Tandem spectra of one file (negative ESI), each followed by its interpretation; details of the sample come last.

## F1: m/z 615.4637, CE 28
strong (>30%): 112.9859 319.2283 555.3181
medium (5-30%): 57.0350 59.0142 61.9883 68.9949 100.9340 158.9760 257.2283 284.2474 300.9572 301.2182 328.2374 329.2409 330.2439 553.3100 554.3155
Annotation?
Tentative composition C38H63O6-. Some main peaks are unassigned, so the spectrum may be mixed. The spectrum may be mixed. tR 3.9 min.

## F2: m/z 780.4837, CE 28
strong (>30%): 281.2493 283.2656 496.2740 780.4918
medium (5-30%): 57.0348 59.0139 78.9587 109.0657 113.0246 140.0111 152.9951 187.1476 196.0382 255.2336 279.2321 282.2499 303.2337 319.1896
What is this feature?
By mass alone: 113.0246 C5H5O3-, 59.0139 C2H3O2-, 57.0348 C3H5O-. Commonly read as 113.0246 (hexuronic acid or hexose fragment), though other structures fit. tR 7.2 min.

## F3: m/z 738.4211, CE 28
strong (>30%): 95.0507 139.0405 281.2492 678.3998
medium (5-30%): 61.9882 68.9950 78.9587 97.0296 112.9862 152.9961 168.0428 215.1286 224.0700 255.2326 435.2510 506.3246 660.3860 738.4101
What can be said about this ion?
Precursor loses C2H4O2 to 678.3998. By mass alone: 139.0405 C7H7O3-, 97.0296 C5H5O2-, 95.0507 C6H7O-. tR 5.5 min.

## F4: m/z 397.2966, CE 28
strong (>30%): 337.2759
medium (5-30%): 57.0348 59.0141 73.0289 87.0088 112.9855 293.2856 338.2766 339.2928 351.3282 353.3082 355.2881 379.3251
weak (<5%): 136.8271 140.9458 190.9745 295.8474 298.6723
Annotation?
Precursor loses C2H4O2 to 337.2759. By mass alone: 87.0088 C3H3O3-, 59.0141 C2H3O2-, 57.0348 C3H5O-. Tentative formulas, best first: C23H41O5- (score 0.42, explains 35%). The spectrum may be mixed. tR 5.0 min.

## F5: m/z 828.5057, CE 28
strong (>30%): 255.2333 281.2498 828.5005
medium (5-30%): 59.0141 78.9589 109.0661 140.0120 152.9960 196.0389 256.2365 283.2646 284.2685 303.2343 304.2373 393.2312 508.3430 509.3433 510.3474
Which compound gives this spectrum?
By mass alone: 109.0661 C7H9O-, 59.0141 C2H3O2-. tR 6.4 min.

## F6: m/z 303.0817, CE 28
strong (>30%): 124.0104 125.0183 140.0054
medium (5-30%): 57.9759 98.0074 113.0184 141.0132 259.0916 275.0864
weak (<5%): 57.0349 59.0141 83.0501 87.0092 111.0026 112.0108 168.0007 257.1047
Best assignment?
Precursor loses CO to 275.0864. Tentative formulas, best first: C15H15N2O3S- (score 0.74, explains 95%). The first would be C15H16N2O3S as [M-H]-. If C15H15N2O3S-: fragment formulas: 275.0864 C14H15N2O2S-, 259.0916 C14H15N2OS-, 141.0132 C5H5N2OS-, 125.0183 C5H5N2S-, 113.0184 C4H5N2S-, 98.0074 C4H4NS-, 87.0092 C3H3O3-, 59.0141 C2H3O2-, 57.9759 CNS-. tR 6.0 min.

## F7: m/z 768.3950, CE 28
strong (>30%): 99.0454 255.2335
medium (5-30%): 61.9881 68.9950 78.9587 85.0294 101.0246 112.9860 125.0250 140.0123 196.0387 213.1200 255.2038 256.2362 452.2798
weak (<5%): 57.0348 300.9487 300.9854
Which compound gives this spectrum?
By mass alone: 125.0250 C6H5O3-, 101.0246 C4H5O3-, 99.0454 C5H7O2-, 85.0294 C4H5O2-. tR 5.1 min.

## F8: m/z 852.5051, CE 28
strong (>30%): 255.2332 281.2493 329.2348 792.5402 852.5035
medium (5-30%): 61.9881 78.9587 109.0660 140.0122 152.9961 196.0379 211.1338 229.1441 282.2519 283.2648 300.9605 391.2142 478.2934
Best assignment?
Tentative composition C45H75NO12P-. Likely class: Glycerophospholipids. tR 6.2 min.
Annotated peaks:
852.5035 = C45H75NO12P- precursor
478.2934 = C23H45NO7P-
391.2142 = C22H31O6-
329.2348 = C18H33O5-
300.9605 = C6H6O12P-
283.2648 = C18H35O2-
281.2493 = C18H33O2-
255.2332 = C16H31O2-
229.1441 = C12H21O4-
211.1338 = C12H19O3-
196.0379 = C5H11NO5P-
152.9961 = C3H6O5P-
140.0122 = C2H7NO4P-
109.0660 = C7H9O-
78.9587 = O3P-

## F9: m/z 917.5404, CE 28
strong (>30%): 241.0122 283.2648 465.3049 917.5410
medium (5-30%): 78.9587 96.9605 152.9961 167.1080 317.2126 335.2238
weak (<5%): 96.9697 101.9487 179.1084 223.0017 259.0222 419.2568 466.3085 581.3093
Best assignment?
Composition C47H82O15P-; not identified further. Likely class: Glycerophospholipids. tR 7.1 min.
Annotated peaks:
917.5410 = C47H82O15P- precursor
581.3093 = C27H50O11P-
419.2568 = C21H40O6P-
335.2238 = C20H31O4-
317.2126 = C20H29O3-
283.2648 = C18H35O2-
259.0222 = C6H12O9P-
241.0122 = C6H10O8P-
223.0017 = C6H8O7P-
179.1084 = C11H15O2-
167.1080 = C10H15O2-
152.9961 = C3H6O5P-
96.9697 = H2O4P-
78.9587 = O3P-

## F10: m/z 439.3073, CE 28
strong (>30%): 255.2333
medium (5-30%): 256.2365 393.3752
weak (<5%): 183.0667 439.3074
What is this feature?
Tentative composition C25H43O6-. tR 6.5 min.
Annotated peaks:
439.3074 = C25H43O6- precursor
255.2333 = C16H31O2-

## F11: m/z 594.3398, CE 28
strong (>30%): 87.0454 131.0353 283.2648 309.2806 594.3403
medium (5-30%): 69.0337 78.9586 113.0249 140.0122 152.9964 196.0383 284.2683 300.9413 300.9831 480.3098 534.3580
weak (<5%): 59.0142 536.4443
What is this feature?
By mass alone: 131.0353 C5H7O4-, 113.0249 C5H5O3-, 87.0454 C4H7O2-. Commonly read as 113.0249 (hexuronic acid or hexose fragment), though other structures fit. Tentative formulas, best first: C28H53NO10P- (score 0.43, explains 80%). tR 6.3 min.

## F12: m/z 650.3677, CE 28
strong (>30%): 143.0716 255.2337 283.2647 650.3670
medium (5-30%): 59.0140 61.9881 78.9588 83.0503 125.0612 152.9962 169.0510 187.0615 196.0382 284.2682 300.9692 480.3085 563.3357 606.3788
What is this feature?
Precursor loses CO2 to 606.3788. By mass alone: 169.0510 C8H9O4-, 143.0716 C7H11O3-, 125.0612 C7H9O2-, 83.0503 C5H7O-, 59.0140 C2H3O2-. tR 6.2 min.

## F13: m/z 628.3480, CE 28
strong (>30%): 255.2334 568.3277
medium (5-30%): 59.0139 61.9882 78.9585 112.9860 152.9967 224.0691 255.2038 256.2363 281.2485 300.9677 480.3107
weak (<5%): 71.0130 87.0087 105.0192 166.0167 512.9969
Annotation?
Precursor loses C2H4O2 to 568.3277. By mass alone: 59.0139 C2H3O2-. tR 5.4 min.

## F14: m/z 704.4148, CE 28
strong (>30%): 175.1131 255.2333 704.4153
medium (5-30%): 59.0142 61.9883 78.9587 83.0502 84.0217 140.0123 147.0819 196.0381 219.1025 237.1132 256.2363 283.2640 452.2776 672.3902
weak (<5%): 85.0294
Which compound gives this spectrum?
Tentatively the lipid PE 30:3;O3 (C35H64NO11P, [M-H]-). tR 6.0 min.
Annotated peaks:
704.4153 = C35H63NO11P- precursor
672.3902 = C34H59NO10P- loss of CH4O
452.2776 = C21H43NO7P-
283.2640 = C18H35O2-
255.2333 = C16H31O2-
237.1132 = C13H17O4-
219.1025 = C13H15O3-
196.0381 = C5H11NO5P-
175.1131 = C12H15O-
147.0819 = C10H11O-
140.0123 = C2H7NO4P-
85.0294 = C4H5O2-
83.0502 = C5H7O-
78.9587 = O3P-
59.0142 = C2H3O2-

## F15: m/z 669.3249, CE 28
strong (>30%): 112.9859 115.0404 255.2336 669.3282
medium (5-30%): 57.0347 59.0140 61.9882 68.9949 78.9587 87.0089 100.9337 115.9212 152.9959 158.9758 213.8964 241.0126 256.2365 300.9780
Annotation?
By mass alone: 115.0404 C5H7O3-, 87.0089 C3H3O3-, 59.0140 C2H3O2-, 57.0347 C3H5O-. tR 4.9 min.

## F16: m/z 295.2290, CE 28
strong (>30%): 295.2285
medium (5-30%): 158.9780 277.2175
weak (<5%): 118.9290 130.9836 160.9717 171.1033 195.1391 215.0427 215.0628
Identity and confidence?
Composition C18H31O3-; not identified further. Possibly formed in the source. tR 4.8 min.

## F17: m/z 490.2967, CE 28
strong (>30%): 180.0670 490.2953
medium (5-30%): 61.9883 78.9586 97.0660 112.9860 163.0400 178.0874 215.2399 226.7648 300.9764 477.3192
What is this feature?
Tentative composition C31H40NO4-. Likely class: Carboxylic acids and derivatives. tR 5.0 min.
Annotated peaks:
490.2953 = C31H40NO4- precursor
180.0670 = C9H10NO3-
178.0874 = C10H12NO2-
163.0400 = C9H7O3-
97.0660 = C6H9O-

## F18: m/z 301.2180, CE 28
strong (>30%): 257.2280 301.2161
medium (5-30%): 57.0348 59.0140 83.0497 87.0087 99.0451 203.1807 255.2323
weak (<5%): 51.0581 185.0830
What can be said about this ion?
Probably FA 20:5, C20H30O2, as [M-H]-. The spectrum may be mixed. tR 4.7 min.
Annotated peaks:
301.2161 = C20H29O2- precursor
257.2280 = C19H29- loss of CO2
203.1807 = C15H23- loss of C5H6O2
99.0451 = C5H7O2-
83.0497 = C5H7O-
59.0140 = C2H3O2-
57.0348 = C3H5O-

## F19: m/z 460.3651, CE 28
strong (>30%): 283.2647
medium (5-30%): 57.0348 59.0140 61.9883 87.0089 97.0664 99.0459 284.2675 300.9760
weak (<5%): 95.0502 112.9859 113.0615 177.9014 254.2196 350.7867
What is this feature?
Tentative formulas, best first: C25H50NO6- (score 0.87, explains 68%). If C25H50NO6-: assigned ions: 283.2647 C18H35O2-, 113.0615 C6H9O2-, 99.0459 C5H7O2-, 97.0664 C6H9O-, 95.0502 C6H7O-, 87.0089 C3H3O3-, 59.0140 C2H3O2-, 57.0348 C3H5O-. tR 6.2 min.

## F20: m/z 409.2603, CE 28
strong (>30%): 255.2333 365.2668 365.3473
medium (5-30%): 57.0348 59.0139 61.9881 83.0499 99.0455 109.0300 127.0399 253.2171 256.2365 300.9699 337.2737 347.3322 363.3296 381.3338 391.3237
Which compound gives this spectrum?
By mass alone: 109.0300 C6H5O2-, 99.0455 C5H7O2-, 59.0139 C2H3O2-, 57.0348 C3H5O-. tR 5.9 min.

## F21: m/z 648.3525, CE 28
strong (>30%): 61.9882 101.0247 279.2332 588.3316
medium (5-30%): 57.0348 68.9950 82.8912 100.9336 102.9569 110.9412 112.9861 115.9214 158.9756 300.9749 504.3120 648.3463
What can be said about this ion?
Tentative composition C31H55NO11P-. This ion alone may not settle the call. tR 4.7 min.
Annotated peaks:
648.3463 = C31H55NO11P- precursor
588.3316 = C29H51NO9P- loss of C2H4O2
504.3120 = C25H47NO7P-
300.9749 = C10H6O9P-
279.2332 = C18H31O2-
101.0247 = C4H5O3-
57.0348 = C3H5O-

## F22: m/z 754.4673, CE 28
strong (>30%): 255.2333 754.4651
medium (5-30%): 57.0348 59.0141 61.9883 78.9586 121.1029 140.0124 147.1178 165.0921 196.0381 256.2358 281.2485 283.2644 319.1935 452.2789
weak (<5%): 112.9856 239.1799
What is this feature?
Tentative composition C40H69NO10P-. Likely class: Glycerophospholipids. tR 6.8 min.
Annotated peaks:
754.4651 = C40H69NO10P- precursor
452.2789 = C21H43NO7P-
283.2644 = C18H35O2-
281.2485 = C18H33O2-
255.2333 = C16H31O2-
196.0381 = C5H11NO5P-
165.0921 = C10H13O2-
147.1178 = C11H15-
140.0124 = C2H7NO4P-
121.1029 = C9H13-
78.9586 = O3P-
59.0141 = C2H3O2-
57.0348 = C3H5O-

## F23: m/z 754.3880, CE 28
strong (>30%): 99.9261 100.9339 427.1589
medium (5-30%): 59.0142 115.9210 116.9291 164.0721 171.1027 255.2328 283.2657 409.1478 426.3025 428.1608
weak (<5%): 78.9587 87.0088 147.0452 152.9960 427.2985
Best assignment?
By mass alone: 171.1027 C9H15O3-, 59.0142 C2H3O2-. tR 6.1 min.

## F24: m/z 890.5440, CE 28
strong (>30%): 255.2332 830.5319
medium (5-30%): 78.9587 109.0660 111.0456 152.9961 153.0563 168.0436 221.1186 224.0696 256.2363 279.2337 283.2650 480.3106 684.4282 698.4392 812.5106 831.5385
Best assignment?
By mass alone: 153.0563 C8H9O3-, 111.0456 C6H7O2-, 109.0660 C7H9O-. tR 7.0 min.

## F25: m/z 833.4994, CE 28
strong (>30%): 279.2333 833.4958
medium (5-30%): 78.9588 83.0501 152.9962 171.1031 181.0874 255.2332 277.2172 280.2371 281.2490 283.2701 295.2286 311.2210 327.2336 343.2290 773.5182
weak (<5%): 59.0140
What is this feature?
Tentative composition C46H74O11P-. tR 6.5 min.
Annotated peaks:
833.4958 = C46H74O11P- precursor
343.2290 = C22H31O3-
327.2336 = C22H31O2-
295.2286 = C18H31O3-
281.2490 = C18H33O2-
279.2333 = C18H31O2-
277.2172 = C18H29O2-
255.2332 = C16H31O2-
181.0874 = C10H13O3-
171.1031 = C9H15O3-
152.9962 = C3H6O5P-
83.0501 = C5H7O-
78.9588 = O3P-
59.0140 = C2H3O2-

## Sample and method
Sample origin: Mus musculus
Acquired on: Thermo Q Exactive HF hybrid Orbitrap
Medium: standard chow diet
Material: liver
Data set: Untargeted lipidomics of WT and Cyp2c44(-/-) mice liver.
